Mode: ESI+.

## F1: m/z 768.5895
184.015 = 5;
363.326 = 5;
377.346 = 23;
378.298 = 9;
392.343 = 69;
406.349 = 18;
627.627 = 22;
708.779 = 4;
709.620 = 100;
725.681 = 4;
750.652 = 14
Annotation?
Ion formula probably C44H83NO7P+. A better scan would help confirm this. Observed at 61.1 min.

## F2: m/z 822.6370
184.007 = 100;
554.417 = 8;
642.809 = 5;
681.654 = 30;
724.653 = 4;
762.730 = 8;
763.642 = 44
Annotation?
Ion formula probably C48H89NO7P+. A better scan would help confirm this. (p = 0.67). Observed at 61.2 min.
Peak assignments: 681.654: C47H85O2+ (CH4NO5P lost); 554.417: C28H61NO7P+

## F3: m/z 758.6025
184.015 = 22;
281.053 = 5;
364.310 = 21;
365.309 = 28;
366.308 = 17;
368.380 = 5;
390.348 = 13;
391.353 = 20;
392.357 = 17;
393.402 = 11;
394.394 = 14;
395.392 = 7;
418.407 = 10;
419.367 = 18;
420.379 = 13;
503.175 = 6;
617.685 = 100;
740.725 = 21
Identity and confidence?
Ion formula probably C43H85NO7P+. A better scan would help confirm this. Observed at 61.2 min.

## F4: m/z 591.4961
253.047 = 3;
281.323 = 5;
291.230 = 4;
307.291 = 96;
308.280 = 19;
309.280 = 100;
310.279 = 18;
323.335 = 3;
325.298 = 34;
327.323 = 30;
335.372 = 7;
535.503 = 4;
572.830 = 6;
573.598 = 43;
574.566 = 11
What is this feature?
Composition C35H68NaO5+; not identified further. A better scan would help confirm this. Observed at 61.2 min.

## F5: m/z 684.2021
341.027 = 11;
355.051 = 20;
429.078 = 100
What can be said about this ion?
Reads as siloxane background ion. A better scan would help confirm this. (p = 0.93). Observed at 61.2 min.

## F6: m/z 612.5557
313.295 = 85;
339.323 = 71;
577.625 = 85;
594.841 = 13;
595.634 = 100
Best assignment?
Ion formula probably C37H74NO5+. A better scan would help confirm this. Much of the strong signal is not assigned to this ion. Observed at 61.2 min.

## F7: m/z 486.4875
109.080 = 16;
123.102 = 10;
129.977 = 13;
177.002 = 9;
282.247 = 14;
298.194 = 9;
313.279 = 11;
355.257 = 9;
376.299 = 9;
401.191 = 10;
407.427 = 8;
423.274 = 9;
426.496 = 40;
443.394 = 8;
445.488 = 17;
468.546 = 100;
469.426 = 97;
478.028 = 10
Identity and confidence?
Ion formula probably C30H64NO3+. A better scan would help confirm this. Observed at 61.3 min.

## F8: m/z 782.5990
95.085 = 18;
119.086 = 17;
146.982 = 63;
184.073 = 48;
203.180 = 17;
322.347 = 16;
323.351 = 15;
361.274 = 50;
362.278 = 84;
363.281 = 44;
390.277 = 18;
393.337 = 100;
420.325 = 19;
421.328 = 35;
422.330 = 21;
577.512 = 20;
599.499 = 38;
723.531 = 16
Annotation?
Ion formula probably C45H83NO7P+. The selected precursor is its M+2 isotope peak. (p = 0.61). Observed at 61.3 min.

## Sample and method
Organism or sample type: Homo sapiens
MS platform: LTQ Orbitrap Velos
Preparation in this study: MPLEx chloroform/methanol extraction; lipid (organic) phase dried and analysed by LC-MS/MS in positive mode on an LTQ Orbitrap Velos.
Material: Calu-3 2B4 cells
Method: lipidomics, positive mode
Treatment: MERS-CoV delta16 mutant infection
Time: 18 hours
Title: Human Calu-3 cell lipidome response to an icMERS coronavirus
